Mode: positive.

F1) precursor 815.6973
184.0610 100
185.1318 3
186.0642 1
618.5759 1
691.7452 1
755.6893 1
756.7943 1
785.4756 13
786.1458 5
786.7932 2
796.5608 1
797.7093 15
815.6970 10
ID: The ion is C47H96N2O6P+. A better scan would help confirm this. RT 23.7 min.

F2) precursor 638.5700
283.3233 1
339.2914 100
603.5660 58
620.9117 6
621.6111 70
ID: Best ion formula, uncertain: C39H76NO5+. Much of the strong signal is not assigned to this ion. RT 23.4 min.

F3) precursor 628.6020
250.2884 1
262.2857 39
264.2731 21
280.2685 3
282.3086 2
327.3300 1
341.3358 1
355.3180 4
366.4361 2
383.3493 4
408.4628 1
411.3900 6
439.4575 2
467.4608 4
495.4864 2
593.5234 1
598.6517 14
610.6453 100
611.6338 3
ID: The ion is C42H78NO2+. A better scan would help confirm this. Much of the strong signal is not assigned to this ion. RT 23.7 min.

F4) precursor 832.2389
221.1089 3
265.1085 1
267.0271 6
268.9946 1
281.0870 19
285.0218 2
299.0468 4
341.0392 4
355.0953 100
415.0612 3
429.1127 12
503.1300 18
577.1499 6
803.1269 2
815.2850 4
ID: Likely siloxane background ion. A better scan would help confirm this. (p = 0.93). RT 23.5 min.

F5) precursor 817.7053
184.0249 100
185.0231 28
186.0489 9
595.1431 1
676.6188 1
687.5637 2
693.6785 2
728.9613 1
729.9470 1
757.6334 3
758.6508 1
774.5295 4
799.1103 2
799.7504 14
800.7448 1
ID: Best ion formula, uncertain: C47H96N2O6P+. The selected precursor is its M+2 isotope peak. (p = 0.50). RT 23.7 min.

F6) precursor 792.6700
252.2688 13 = C17H34N+
264.2683 100 = C18H34N+
265.2719 5
266.2839 1
282.2790 12 = C18H36NO+
600.6080 1
612.6081 2
614.6238 4 = C42H80NO+
630.6189 2
ID: Probably HexCer 42:2;O2, C48H91NO8, as [M+H-H2O]+. (p = 0.82). RT 23.5 min.

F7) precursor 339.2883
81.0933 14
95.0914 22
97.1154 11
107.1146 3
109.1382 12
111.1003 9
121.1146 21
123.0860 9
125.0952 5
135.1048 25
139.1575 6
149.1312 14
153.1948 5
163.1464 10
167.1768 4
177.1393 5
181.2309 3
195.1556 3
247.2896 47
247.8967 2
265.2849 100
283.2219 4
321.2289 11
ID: Best ion formula, uncertain: C21H39O3+. A better scan would help confirm this. RT 23.4 min.

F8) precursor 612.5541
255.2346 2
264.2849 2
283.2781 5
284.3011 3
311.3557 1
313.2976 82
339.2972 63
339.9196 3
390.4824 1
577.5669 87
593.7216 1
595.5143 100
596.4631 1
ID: The ion is C37H74NO5+. A better scan would help confirm this. RT 23.3 min.

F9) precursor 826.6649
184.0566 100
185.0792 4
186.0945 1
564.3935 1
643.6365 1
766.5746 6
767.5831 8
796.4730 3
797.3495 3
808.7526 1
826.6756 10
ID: Best ion formula, uncertain: C48H93NO7P+. A better scan would help confirm this. RT 23.1 min.

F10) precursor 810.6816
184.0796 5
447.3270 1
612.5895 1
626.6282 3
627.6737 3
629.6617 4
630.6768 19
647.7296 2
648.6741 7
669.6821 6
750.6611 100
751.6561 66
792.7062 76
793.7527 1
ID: The ion is C48H92NO8+. A better scan would help confirm this. Much of the strong signal is not assigned to this ion. RT 23.5 min.

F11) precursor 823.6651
146.9819 16 = C2H5NaO4P+
600.6083 3
618.6189 2
640.6005 100
641.6039 38
642.6125 1
764.5938 44 = C43H84NNaO6P+ loss of C3H9N
765.5959 19
823.6675 3 = C46H93N2NaO6P+ (precursor)
ID: C46H93N2NaO6P+; most likely C46H93N2O6P as [M+Na]+. No structure assigned. Class: Sphingolipids. (p = 0.89). RT 23.7 min.

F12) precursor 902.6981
184.0494 100
554.4243 3
592.5989 7
603.5549 1
719.7288 4
841.7967 5
842.6874 46
843.6733 24
844.7020 2
851.7147 1
866.6604 2
883.7120 6
884.6619 10 = C54H93O7P+•
885.8055 2
ID: Best ion formula, uncertain: C54H97NO7P+. A better scan would help confirm this. (p = 0.75). RT 23.6 min.

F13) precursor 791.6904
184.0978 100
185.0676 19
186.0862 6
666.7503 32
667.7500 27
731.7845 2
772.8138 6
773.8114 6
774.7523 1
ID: A weak lead: SM 40:0;O2, C45H93N2O6P, [M+H]+. The selected precursor is its M+2 isotope peak. (p = 0.60). RT 23.7 min.

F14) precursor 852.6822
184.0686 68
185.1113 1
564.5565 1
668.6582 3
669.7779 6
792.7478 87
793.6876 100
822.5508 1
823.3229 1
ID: Best ion formula, uncertain: C50H95NO7P+. A better scan would help confirm this. Much of the strong signal is not assigned to this ion. RT 23.4 min.

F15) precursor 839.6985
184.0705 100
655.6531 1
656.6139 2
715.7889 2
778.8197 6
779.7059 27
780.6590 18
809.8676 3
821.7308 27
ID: The ion is C49H96N2O6P+. A better scan would help confirm this. RT 23.4 min.

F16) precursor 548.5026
96.0802 3
107.0489 100 = C7H7O+
121.0637 4
149.0595 67 = C9H9O2+
163.1112 12 = C11H15O+
167.0696 9 = C9H11O3+
180.9137 3
188.1592 3
224.2252 3
304.0548 3
321.8344 3
403.8315 4
421.6671 3
422.6784 3
426.3219 5
426.8195 6
472.8786 3
530.5258 4
ID: Likely Irganox 1076, CCCCCCCCCCCCCCCCCCOC(=O)CCc1cc(C(C)(C)C)c(O)c(C(C)(C)C)c1 or a close isomer (C35H62O3, [M+NH4]+). Class: Fatty Acyls. (p = 0.79). RT 23.5 min.
Ranked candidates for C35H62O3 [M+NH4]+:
Irganox 1076, CCCCCCCCCCCCCCCCCCOC(=O)CCc1cc(C(C)(C)C)c(O)c(C(C)(C)C)c1 79%
none of these 21%

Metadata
MS platform: LTQ Velos ETD
Run type: pooled QC
Method: LC-MS/MS lipidomics positive mode
Study: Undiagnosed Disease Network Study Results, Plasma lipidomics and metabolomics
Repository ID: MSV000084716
